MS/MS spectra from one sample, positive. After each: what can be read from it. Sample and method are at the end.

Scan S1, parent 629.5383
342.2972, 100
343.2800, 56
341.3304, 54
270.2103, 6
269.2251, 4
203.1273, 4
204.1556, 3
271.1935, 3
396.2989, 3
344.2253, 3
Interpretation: Tentative composition C41H71O4+. What was isolated is the M+2 isotope of that ion. It comes off at 3377 s.

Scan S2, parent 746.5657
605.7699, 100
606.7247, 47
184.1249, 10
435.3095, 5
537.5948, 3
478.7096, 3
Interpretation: Tentative composition C41H81NO8P+. Much of the strong signal is not assigned to this ion. It comes off at 3485 s.

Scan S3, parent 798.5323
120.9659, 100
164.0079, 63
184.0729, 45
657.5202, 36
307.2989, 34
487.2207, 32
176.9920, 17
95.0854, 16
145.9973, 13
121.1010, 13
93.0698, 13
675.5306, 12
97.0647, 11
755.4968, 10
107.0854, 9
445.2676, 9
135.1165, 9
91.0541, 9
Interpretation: Ion formula C45H78NNaO7P+; adduct and structure open. Class: Glycerophospholipids. It comes off at 3444 s.
Assigned peaks: 91.0541 C7H7+ | 93.0698 C7H9+ | 95.0854 C7H11+ | 97.0647 C6H9O+ | 107.0854 C8H11+ | 121.1010 C9H13+ | 135.1165 C10H15+ | 145.9973 C2H6NNaO3P+ | 164.0079 C2H8NNaO4P+ | 176.9920 C3H7NaO5P+ | 307.2989 C21H39O+ | 445.2676 C21H43NaO6P+ | 487.2207 C25H37NaO6P+ | 657.5202 C43H70NaO3+ | 755.4968 C43H73NaO7P+ loss of C2H5N

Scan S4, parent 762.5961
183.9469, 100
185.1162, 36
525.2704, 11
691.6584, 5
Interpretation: Tentative composition C42H85NO8P+. Much of the strong signal is not assigned to this ion. It comes off at 3456 s.

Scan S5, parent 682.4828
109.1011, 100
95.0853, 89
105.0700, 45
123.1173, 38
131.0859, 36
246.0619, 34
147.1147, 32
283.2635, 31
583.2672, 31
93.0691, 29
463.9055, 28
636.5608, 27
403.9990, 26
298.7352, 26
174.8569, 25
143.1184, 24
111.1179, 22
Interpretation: By mass alone: 143.1184 C7H15N2O+, 131.0859 C10H11+, 123.1173 C9H15+, 109.1011 C8H13+, 105.0700 C8H9+, 95.0853 C7H11+, 93.0691 C7H9+. Formula: undetermined. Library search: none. It comes off at 3503 s.

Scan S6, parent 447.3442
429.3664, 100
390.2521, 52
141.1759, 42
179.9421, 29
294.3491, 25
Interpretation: Tentative composition C28H47O4+. It comes off at 3521 s.

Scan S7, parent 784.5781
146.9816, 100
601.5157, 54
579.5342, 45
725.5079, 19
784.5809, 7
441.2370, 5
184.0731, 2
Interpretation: Tentative composition C42H84NNaO8P+. Class: Glycerophospholipids. It comes off at 3419 s.
Assigned peaks: 146.9816 C2H5NaO4P+ | 441.2370 C21H39NaO6P+ | 579.5342 C37H71O4+ | 725.5079 C39H75NaO8P+ loss of C3H9N | 784.5809 precursor

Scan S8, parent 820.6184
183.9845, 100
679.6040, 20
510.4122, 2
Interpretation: Tentative composition C48H87NO7P+. It comes off at 3394 s.

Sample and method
Sample origin: Mus musculus
Mass spectrometer: LTQ Orbitrap Velos
Study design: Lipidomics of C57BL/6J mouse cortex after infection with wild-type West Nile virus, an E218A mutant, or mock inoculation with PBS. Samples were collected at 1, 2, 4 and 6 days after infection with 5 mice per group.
Sample: material: brain cortex; treatment: West Nile virus E218A mutant; time: 4 days; extract: MPLEx chloroform/methanol, lipid phase; strain: C57BL/6J; method: LC-MS/MS lipidomics, positive mode, C18 150 mm
Dataset: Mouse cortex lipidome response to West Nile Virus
Keywords: omics, lipidomics, WNV
